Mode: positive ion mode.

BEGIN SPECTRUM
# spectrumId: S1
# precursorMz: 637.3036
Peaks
	83.0487 6 [C5H7O+]
	133.1008 4 [C10H13+]
	147.1162 26 [C11H15+]
	148.1196 5
	163.0165 4
	189.1624 5 [C14H21+]
	239.0466 14
	295.1082 6
	337.0233 89
	338.0256 12
	393.0865 63 [C15H23O8P2+]
	394.0905 9
	469.1189 10
	525.1815 21
	526.1837 6
	581.2419 29 [C29H43O8P2+ (loss of C4H8)]
	582.2475 10
	637.3055 100 [C33H51O8P2+ (precursor)]
END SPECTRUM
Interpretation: Tentative composition C33H51O8P2+. Confidence 0.58. Retention time: 15.7 min.
Possible structures for C33H50O8P2 [M+H]+ (probability): 0.47 CC(C)(C)c1ccc(OP2(=O)OCC3(CO2)COP(=O)(Oc2ccc(C(C)(C)C)cc2C(C)(C)C)OC3)c(C(C)(C)C)c1 | 0.53 not listed

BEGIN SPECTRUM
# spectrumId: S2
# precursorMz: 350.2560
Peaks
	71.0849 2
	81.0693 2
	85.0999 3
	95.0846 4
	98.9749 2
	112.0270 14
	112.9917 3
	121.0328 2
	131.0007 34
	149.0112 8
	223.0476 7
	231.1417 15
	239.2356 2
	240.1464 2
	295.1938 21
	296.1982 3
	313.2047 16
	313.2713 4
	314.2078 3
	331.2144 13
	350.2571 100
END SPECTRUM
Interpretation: Small ions: 95.0846 C7H11+, 85.0999 C6H13+, 81.0693 C6H9+, 71.0849 C5H11+. Formula: undetermined. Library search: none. Retention time: 14.6 min.

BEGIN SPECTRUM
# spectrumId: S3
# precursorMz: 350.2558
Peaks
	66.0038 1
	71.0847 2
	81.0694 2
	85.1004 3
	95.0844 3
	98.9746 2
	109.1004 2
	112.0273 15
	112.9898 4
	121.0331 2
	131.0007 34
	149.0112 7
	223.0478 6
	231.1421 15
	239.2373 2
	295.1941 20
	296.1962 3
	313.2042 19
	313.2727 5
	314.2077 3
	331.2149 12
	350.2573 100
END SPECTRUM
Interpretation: Small ions: 109.1004 C8H13+, 95.0844 C7H11+, 85.1004 C6H13+, 71.0847 C5H11+. Formula: undetermined. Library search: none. Retention time: 14.7 min.

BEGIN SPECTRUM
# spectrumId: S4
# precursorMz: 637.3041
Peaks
	83.0480 12 [C5H7O+]
	147.1157 38 [C11H15+]
	161.1321 6 [C12H17+]
	163.0148 5 [C5H8O4P+]
	239.0465 14
	260.9905 5 [C5H11O8P2+]
	295.1090 5
	337.0237 100
	338.0255 11
	393.0866 73
	394.0883 10
	469.1196 11
	525.1788 25 [C25H35O8P2+]
	526.1843 7
	581.2426 36 [C29H43O8P2+ (loss of C4H8)]
	582.2454 9
	637.3045 98 [C33H51O8P2+ (precursor)]
END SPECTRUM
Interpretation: C33H51O8P2+; most likely C33H50O8P2 as [M+H]+. No structure assigned. Confidence 0.80. Retention time: 15.9 min.
Possible structures for C33H50O8P2 [M+H]+ (probability): 0.48 CC(C)(C)c1ccc(OP2(=O)OCC3(CO2)COP(=O)(Oc2ccc(C(C)(C)C)cc2C(C)(C)C)OC3)c(C(C)(C)C)c1 | 0.52 not listed

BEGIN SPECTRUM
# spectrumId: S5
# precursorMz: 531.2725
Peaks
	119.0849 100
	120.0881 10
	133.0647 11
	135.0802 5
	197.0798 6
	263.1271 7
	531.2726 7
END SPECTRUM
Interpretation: Small ions: 135.0802 C9H11O+, 119.0849 C9H11+. Formula: undetermined. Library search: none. Retention time: 15.4 min.

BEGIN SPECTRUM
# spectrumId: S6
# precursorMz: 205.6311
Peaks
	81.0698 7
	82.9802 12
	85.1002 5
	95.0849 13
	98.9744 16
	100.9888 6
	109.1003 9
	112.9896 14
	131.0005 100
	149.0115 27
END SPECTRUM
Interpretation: Formula: undetermined. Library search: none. Retention time: 14.7 min.

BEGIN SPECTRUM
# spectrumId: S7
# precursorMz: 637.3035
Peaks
	83.0484 6 [C5H7O+]
	147.1160 24 [C11H15+]
	163.0149 4 [C5H8O4P+]
	189.1629 4
	227.0462 3
	239.0460 13 [C11H12O4P+]
	260.9920 4
	295.1089 5
	337.0229 95
	338.0263 11
	393.0858 72 [C15H23O8P2+]
	394.0887 11
	469.1171 13 [C21H27O8P2+]
	470.1208 3
	525.1799 29 [C25H35O8P2+]
	526.1836 7
	581.2421 35 [C29H43O8P2+ (loss of C4H8)]
	582.2457 11
	637.3045 100 [C33H51O8P2+ (precursor)]
END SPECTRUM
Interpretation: Tentative composition C33H51O8P2+. Confidence 0.58. Retention time: 15.7 min.
Possible structures for C33H50O8P2 [M+H]+ (probability): 0.47 CC(C)(C)c1ccc(OP2(=O)OCC3(CO2)COP(=O)(Oc2ccc(C(C)(C)C)cc2C(C)(C)C)OC3)c(C(C)(C)C)c1 | 0.53 not listed

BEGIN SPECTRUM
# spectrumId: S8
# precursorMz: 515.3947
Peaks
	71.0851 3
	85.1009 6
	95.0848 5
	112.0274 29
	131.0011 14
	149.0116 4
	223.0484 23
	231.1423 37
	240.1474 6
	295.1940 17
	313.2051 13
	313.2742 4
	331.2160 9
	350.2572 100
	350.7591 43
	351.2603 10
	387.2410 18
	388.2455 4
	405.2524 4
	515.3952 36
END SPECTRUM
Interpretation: Small ions: 95.0848 C7H11+, 85.1009 C6H13+. Formula: undetermined. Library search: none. Retention time: 14.7 min.

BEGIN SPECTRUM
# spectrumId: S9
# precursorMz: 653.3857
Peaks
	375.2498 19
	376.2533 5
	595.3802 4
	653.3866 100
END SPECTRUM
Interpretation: Tentative composition C32H59O13+. The selected precursor is its M+2 isotope peak. Retention time: 12.8 min.

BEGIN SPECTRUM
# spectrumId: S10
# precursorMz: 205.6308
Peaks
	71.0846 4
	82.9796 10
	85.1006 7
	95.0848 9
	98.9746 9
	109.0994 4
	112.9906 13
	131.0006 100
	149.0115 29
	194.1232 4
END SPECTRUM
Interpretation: Formula: undetermined. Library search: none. Retention time: 14.7 min.

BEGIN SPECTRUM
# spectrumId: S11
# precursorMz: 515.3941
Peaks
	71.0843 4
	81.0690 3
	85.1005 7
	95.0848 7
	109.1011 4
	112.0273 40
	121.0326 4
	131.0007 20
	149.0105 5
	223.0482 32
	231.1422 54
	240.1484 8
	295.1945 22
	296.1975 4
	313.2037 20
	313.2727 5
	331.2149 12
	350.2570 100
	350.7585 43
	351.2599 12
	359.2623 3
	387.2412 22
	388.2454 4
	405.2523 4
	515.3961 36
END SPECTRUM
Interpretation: Small ions: 95.0848 C7H11+, 85.1005 C6H13+. Formula: undetermined. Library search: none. Retention time: 14.7 min.

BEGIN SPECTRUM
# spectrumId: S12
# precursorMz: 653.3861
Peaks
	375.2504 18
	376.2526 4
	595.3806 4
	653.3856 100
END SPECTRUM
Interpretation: Tentative composition C32H59O13+. The selected precursor is its M+2 isotope peak. Retention time: 12.8 min.

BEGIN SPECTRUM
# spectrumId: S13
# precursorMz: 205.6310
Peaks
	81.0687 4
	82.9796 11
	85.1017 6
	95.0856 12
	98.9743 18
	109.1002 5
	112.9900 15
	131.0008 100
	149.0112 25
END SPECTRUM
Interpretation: Formula: undetermined. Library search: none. Retention time: 14.7 min.

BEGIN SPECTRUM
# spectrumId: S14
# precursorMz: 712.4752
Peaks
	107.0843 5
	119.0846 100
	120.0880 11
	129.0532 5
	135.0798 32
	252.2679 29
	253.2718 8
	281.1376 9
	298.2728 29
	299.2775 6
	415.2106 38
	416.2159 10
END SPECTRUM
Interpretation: Small ions: 119.0846 C9H11+, 107.0843 C8H11+. Formula: undetermined. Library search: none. Retention time: 11.0 min.

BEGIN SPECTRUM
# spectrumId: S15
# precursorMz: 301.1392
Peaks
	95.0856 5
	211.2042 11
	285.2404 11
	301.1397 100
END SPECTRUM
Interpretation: Tentative composition C16H22NaO4+. This scan alone may not settle the call. Retention time: 13.0 min.

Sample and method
Organism: Burkholderia
Instrument: impact
Strain: Burkholderia multivorans ATCC 17616
Time: 48 h
Medium: LB
Extract: ethyl acetate
Title: Burkholderia trimethoprim LB
